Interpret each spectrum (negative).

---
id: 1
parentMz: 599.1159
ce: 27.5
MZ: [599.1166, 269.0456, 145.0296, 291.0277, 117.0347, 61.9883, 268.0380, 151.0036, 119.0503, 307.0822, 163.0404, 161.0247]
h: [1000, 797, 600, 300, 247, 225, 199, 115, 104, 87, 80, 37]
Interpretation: Ranked ion formulas (unconfirmed): C28H27N2O9S2-, score 0.21. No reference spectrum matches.

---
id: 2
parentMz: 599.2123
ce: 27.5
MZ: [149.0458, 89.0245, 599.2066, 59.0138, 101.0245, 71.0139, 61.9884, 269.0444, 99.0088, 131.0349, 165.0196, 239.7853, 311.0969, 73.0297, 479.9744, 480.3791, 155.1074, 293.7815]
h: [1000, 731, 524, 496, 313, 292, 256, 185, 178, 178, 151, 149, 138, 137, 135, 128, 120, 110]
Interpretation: By mass alone: 101.0245 C4H5O3-, 99.0088 C4H3O3-, 89.0245 C3H5O3-, 73.0297 C3H5O2-, 71.0139 C3H3O2-, 59.0138 C2H3O2-. Possible markers: 89.0245 (lactate). No confident formula. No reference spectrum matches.

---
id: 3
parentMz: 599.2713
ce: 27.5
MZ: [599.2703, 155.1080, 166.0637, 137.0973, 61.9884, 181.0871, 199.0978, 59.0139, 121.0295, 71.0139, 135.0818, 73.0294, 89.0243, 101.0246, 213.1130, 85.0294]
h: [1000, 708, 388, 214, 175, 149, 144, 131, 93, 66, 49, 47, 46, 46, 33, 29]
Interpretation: By mass alone: 155.1080 C9H15O2-, 137.0973 C9H13O-, 135.0818 C9H11O-, 101.0246 C4H5O3-, 89.0243 C3H5O3-, 73.0294 C3H5O2-, 71.0139 C3H3O2-, 59.0139 C2H3O2-. No confident formula. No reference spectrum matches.

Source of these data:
Study organism: Clematis chinensis
Mass spectrometer: Q Exactive
Project: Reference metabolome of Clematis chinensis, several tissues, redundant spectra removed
